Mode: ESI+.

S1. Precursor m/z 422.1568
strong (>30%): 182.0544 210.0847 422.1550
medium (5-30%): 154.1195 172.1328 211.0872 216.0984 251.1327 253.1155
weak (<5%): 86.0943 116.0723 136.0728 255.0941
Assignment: Likely formula C19H24ClN5O4 ([M+H]+, ion C19H25ClN5O4+). Estimated probability 0.83. tR 60 s.
Chance of each structure for C19H24ClN5O4 [M+H]+: O=c1n(CCCN2CCN(c3ccc(O)c(Cl)c3)CC2)nc2n1C=CC(O)C2O, p=50%; none of these, p=50%
Peak formulas, by exact mass: 422.1550 C19H25ClN5O4+ (precursor); 210.0847 C9H12N3O3+; 172.1328 C9H18NO2+; 86.0943 C5H12N+

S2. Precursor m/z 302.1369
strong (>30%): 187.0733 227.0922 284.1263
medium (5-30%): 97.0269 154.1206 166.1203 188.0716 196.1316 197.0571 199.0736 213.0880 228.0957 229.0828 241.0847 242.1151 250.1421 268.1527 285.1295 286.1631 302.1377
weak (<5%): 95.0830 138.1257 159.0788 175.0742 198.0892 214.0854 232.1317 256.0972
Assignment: Likely formula C17H19NO4 ([M+H]+, ion C17H20NO4+). Estimated probability 0.82. tR 89 s.
Chance of each structure for C17H19NO4 [M+H]+: Noroxycodone, COc1ccc2c3c1OC1C(=O)CCC4(O)C(C2)NCCC314, p=30%; COc1ccc2c3c1OC1C(=O)CCC4(O)C(C)NC2CC314, p=9%; COc1ccc2c3c1OC1C(=O)CCC4C(NCCC314)C2O, p=9%; COc1ccc2c3c1OC1CCC(=O)C4(O)C(C2)NCCC314, p=8%; CN1CCC23c4c5ccc(O)c4CC1C2(O)CCC(=O)C3O5, p=5%; none of these, p=39%
Peak formulas, by exact mass: 302.1377 C17H20NO4+ (precursor); 284.1263 C17H18NO3+ (loss of H2O); 256.0972 C15H14NO3+ (loss of C2H6O); 242.1151 C15H16NO2+ (loss of C2H4O2); 241.0847 C15H13O3+ (loss of C2H7NO); 232.1317 C14H18NO2+ (loss of C3H2O2); 229.0828 C14H13O3+ (loss of C3H7NO); 214.0854 C13H12NO2+ (loss of C4H8O2); 213.0880 C14H13O2+ (loss of C3H7NO2); 199.0736 C13H11O2+; 198.0892 C13H12NO+; 197.0571 C13H9O2+; 187.0733 C12H11O2+; 175.0742 C11H11O2+; 166.1203 C10H16NO+; 159.0788 C11H11O+; 154.1206 C9H16NO+; 138.1257 C9H16N+; 97.0269 C5H5O2+; 95.0830 C7H11+

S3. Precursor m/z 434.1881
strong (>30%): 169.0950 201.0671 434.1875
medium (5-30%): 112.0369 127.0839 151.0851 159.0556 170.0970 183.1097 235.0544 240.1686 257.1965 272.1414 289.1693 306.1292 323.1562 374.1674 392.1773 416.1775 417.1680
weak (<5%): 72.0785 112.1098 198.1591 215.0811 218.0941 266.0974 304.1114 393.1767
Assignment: Likely formula C17H31N5O4S2 ([M+H]+, ion C17H32N5O4S2+). A better scan would help confirm this. Estimated probability 0.81. tR 24 s.
Peak formulas, by exact mass: 434.1875 C17H32N5O4S2+ (precursor); 416.1775 C17H30N5O3S2+ (loss of H2O); 392.1773 C15H30N5O3S2+ (loss of C2H2O); 374.1674 C15H28N5O2S2+ (loss of C2H4O2); 323.1562 C12H27N4O2S2+; 306.1292 C12H24N3O2S2+; 289.1693 C12H25N4O2S+; 272.1414 C12H22N3O2S+; 266.0974 C9H20N3O2S2+; 257.1965 C12H25N4O2+; 240.1686 C12H22N3O2+; 198.1591 C10H20N3O+; 169.0950 C8H13N2O2+; 151.0851 C8H11N2O+; 112.1098 C7H14N+; 72.0785 C4H10N+

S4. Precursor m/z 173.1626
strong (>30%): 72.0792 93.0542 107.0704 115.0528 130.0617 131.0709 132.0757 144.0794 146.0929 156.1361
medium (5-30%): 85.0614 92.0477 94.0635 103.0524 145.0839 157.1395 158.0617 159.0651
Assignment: Best ion formula, uncertain: C9H21N2O+. A better scan would help confirm this. Some main peaks are unassigned, so the spectrum may be mixed. tR 37 s.

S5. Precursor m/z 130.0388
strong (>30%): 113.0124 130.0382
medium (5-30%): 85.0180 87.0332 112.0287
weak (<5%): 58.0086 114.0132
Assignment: Tentatively 5-Fluorocytosine, Nc1[nH]c(=O)ncc1F (C4H4FN3O, [M+H]+). A better scan would help confirm this. Estimated probability 0.67. tR 33 s.
Chance of each structure for C4H4FN3O [M+H]+: 5-Fluorocytosine, Nc1[nH]c(=O)ncc1F, p=67%; none of these, p=33%
Peak formulas, by exact mass: 113.0124 C4H2FN2O+ (loss of NH3); 112.0287 C4H3FN3+ (loss of H2O); 87.0332 C3H4FN2+ (loss of HNCO); 85.0180 C3H2FN2+ (loss of CH3NO)

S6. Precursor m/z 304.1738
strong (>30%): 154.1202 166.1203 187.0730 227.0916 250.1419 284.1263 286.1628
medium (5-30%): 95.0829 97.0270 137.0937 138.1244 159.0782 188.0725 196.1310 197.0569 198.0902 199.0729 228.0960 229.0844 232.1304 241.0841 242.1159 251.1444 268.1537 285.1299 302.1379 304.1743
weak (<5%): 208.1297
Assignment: Likely formula C14H25NO6 ([M+H]+, ion C14H26NO6+). Estimated probability 0.80. tR 87 s.
Chance of each structure for C14H25NO6 [M+H]+: CC(C)CC1CC(=O)N(CC2(O)OCC(O)C(O)C2O)C1, p=26%; CC(C)CC1CCN(CC2(O)OCC(O)C(O)C2O)C1=O, p=8%; CCCCC1CCN(CC2(O)OCC(O)C(O)C2O)C1=O, p=6%; CC(C)CC1CC(=O)N(CC2(O)OC(CO)C(O)C2O)C1 (in silico), p=3%; none of these, p=57%
Peak formulas, by exact mass: 304.1743 C14H26NO6+ (precursor); 286.1628 C14H24NO5+ (loss of H2O); 268.1537 C14H22NO4+ (loss of 2 H2O); 250.1419 C14H20NO3+ (loss of 3 H2O); 232.1304 C14H18NO2+ (loss of H8O4); 227.0916 C11H15O5+ (loss of C3H11NO); 208.1297 C12H18NO2+ (loss of C2H8O4); 196.1310 C11H18NO2+; 187.0730 C12H11O2+; 166.1203 C10H16NO+; 159.0782 C11H11O+; 154.1202 C9H16NO+; 137.0937 C9H13O+; 97.0270 C5H5O2+; 95.0829 C7H11+

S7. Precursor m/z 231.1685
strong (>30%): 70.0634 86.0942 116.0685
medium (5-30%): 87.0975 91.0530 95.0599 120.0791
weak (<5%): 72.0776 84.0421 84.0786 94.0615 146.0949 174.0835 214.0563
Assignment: [M+H]+ of C11H22N2O3; a weak lead is H-Ile-Val-OH, CCC(C)C(N)C(=O)NC(C(=O)O)C(C)C or something close to it. Estimated probability 0.57. tR 49 s.
Chance of each structure for C11H22N2O3 [M+H]+: H-Ile-Val-OH, CCC(C)C(N)C(=O)NC(C(=O)O)C(C)C, p=11%; Leucylvaline, CC(C)CC(N)C(=O)NC(C(=O)O)C(C)C, p=9%; none of these, p=80%
Peak formulas, by exact mass: 146.0949 C10H12N+ (loss of CH11NO3); 120.0791 C8H10N+; 116.0685 C5H10NO2+; 95.0599 C5H7N2+; 91.0530 C7H7+; 86.0942 C5H12N+; 84.0421 C4H6NO+; 70.0634 C4H8N+

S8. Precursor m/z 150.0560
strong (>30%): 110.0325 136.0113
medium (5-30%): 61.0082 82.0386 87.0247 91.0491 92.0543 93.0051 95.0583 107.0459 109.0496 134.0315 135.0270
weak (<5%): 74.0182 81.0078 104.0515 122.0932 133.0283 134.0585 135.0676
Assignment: Composition C5H12NO2S+; not identified further. A better scan would help confirm this. Some main peaks are unassigned, so the spectrum may be mixed. tR 19 s.

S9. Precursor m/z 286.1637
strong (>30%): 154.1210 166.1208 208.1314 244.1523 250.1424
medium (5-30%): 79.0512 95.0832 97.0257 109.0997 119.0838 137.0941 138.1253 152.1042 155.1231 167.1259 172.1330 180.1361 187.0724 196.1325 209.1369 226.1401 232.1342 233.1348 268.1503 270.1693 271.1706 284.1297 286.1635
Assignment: Composition C14H24NO5+; not identified further. A better scan would help confirm this. Estimated probability 0.95. tR 77 s.
Peak formulas, by exact mass: 286.1635 C14H24NO5+ (precursor); 268.1503 C14H22NO4+ (loss of H2O); 250.1424 C14H20NO3+ (loss of 2 H2O); 244.1523 C12H22NO4+ (loss of C2H2O); 233.1348 C11H21O5+ (loss of C3H3N); 226.1401 C12H20NO3+ (loss of C2H4O2); 208.1314 C12H18NO2+ (loss of C2H6O3); 196.1325 C11H18NO2+ (loss of C3H6O3); 187.0724 C12H11O2+ (loss of C2H13NO3); 180.1361 C11H18NO+; 172.1330 C9H18NO2+; 166.1208 C10H16NO+; 154.1210 C9H16NO+; 152.1042 C9H14NO+; 138.1253 C9H16N+; 137.0941 C9H13O+; 119.0838 C9H11+; 109.0997 C8H13+; 95.0832 C7H11+

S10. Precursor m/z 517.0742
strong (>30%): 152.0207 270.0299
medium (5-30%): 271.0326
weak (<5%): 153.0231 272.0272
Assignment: Best ion formula, uncertain: C16H20F2N6NaO6S2+. Estimated probability 0.90. tR 36 s.

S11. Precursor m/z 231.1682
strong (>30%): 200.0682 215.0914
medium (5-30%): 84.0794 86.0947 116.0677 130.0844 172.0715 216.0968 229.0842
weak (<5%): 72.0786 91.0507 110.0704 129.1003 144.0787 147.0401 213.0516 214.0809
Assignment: Composition C11H23N2O3+; not identified further. A better scan would help confirm this. Some main peaks are unassigned, so the spectrum may be mixed. tR 38 s.

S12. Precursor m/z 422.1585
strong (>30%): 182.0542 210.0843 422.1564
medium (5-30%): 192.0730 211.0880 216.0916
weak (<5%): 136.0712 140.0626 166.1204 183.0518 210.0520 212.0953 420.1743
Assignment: Likely formula C19H24ClN5O4 ([M+H]+, ion C19H25ClN5O4+). Estimated probability 0.84. tR 69 s.
Chance of each structure for C19H24ClN5O4 [M+H]+: O=c1n(CCCN2CCN(c3ccc(O)c(Cl)c3)CC2)nc2n1C=CC(O)C2O, p=50%; none of these, p=50%
Peak formulas, by exact mass: 422.1564 C19H25ClN5O4+ (precursor); 210.0843 C9H12N3O3+; 182.0542 C7H8N3O3+

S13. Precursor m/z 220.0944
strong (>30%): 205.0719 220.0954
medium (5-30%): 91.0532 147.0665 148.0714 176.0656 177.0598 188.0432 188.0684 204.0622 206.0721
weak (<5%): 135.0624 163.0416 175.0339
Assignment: [M]+ of C12H14NO3, probably C[O+]=C1C2=CN(C)CCC2=CC2=C1OCO2. Estimated probability 0.80. tR 88 s.
Chance of each structure for C12H14NO3 [M]+: C[O+]=C1C2=CN(C)CCC2=CC2=C1OCO2, p=80%; none of these, p=20%
Peak formulas, by exact mass: 220.0954 C12H14NO3+ (precursor); 204.0622 C11H10NO3+ (loss of CH4); 188.0684 C11H10NO2+ (loss of CH4O); 91.0532 C7H7+

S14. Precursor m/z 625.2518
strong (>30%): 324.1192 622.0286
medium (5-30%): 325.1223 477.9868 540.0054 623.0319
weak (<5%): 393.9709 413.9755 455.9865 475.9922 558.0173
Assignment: Best ion formula, uncertain: C36H37N2O8+. Some main peaks are unassigned, so the spectrum may be mixed. tR 89 s.

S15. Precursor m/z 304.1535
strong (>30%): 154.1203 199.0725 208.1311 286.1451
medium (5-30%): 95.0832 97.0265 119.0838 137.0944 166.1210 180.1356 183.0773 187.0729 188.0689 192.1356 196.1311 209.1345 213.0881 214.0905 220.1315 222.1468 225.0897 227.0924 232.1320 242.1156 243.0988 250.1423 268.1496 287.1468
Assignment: Likely formula C17H21NO4 ([M+H]+, ion C17H22NO4+). Estimated probability 0.74. tR 48 s.
Chance of each structure for C17H21NO4 [M+H]+: Hydromorphinol, CN1CCC23c4c5ccc(O)c4OC2C(O)CCC3(O)C1C5, p=32%; nor-6-Oxycodol, COc1ccc2c3c1OC1C(O)CCC4(O)C(C2)NCCC314, p=16%; COc1ccc2c3c1OC1CC(O)C=CC31C(O)N(C)CC2, p=5%; 11-Hydroxygalantamine, COc1ccc2c3c1OC1CC(O)C=CC31C(O)CN(C)C2, p=3%; none of these, p=44%
Peak formulas, by exact mass: 250.1423 C14H20NO3+ (loss of C3H2O); 243.0988 C15H15O3+ (loss of C2H7NO); 242.1156 C15H16NO2+ (loss of C2H6O2); 232.1320 C14H18NO2+ (loss of C3H4O2); 225.0897 C15H13O2+ (loss of C2H9NO2); 222.1468 C13H20NO2+ (loss of C4H2O2); 220.1315 C13H18NO2+ (loss of C4H4O2); 213.0881 C14H13O2+ (loss of C3H9NO2); 208.1311 C12H18NO2+ (loss of C5H4O2); 199.0725 C13H11O2+; 196.1311 C11H18NO2+; 192.1356 C12H18NO+; 188.0689 C11H10NO2+; 187.0729 C12H11O2+; 183.0773 C13H11O+; 180.1356 C11H18NO+; 166.1210 C10H16NO+; 154.1203 C9H16NO+; 137.0944 C9H13O+; 119.0838 C9H11+; 97.0265 C5H5O2+; 95.0832 C7H11+

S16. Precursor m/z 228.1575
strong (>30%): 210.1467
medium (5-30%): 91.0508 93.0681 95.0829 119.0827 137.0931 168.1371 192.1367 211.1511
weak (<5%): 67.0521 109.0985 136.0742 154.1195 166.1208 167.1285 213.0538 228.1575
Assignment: Likely formula C12H21NO3 ([M+H]+, ion C12H22NO3+). A better scan would help confirm this. Estimated probability 0.76. tR 92 s.
Peak formulas, by exact mass: 228.1575 C12H22NO3+ (precursor); 210.1467 C12H20NO2+ (loss of H2O); 192.1367 C12H18NO+ (loss of 2 H2O); 168.1371 C10H18NO+ (loss of C2H4O2); 109.0985 C8H13+; 93.0681 C7H9+

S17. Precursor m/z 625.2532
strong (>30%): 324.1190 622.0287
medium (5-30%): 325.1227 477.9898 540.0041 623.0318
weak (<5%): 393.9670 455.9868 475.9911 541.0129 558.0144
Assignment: Best ion formula, uncertain: C36H37N2O8+. Some main peaks are unassigned, so the spectrum may be mixed. tR 91 s.

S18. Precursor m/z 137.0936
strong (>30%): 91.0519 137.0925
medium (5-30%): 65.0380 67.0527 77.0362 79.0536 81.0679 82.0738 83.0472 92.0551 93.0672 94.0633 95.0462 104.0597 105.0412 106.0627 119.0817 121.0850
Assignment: Best ion formula, uncertain: C9H13O+. Estimated probability 0.90. tR 51 s.
Peak formulas, by exact mass: 91.0519 C7H7+ (loss of C2H6O); 83.0472 C5H7O+ (loss of C4H6); 81.0679 C6H9+ (loss of C3H4O); 79.0536 C6H7+ (loss of C3H6O); 77.0362 C6H5+ (loss of C3H8O); 67.0527 C5H7+ (loss of C4H6O); 65.0380 C5H5+ (loss of C4H8O)

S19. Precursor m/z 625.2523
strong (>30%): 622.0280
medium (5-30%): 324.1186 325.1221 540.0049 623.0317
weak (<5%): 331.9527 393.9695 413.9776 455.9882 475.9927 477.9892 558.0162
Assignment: Best ion formula, uncertain: C36H37N2O8+. Some main peaks are unassigned, so the spectrum may be mixed. tR 79 s.

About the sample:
Sample origin: Homo sapiens
Acquired on: maXis
Study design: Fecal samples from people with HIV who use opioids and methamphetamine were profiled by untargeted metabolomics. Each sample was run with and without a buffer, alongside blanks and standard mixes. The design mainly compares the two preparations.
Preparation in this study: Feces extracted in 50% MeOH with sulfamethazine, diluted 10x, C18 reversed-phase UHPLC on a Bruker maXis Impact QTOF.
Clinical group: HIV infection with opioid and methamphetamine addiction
Material: feces
Method: C18 RP-UHPLC, Bruker maXis Impact
Treatment: no buffer
Extract: 50% methanol
Data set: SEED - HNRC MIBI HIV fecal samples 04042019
Keywords: CMI, SEED, HIV, fecal, Human
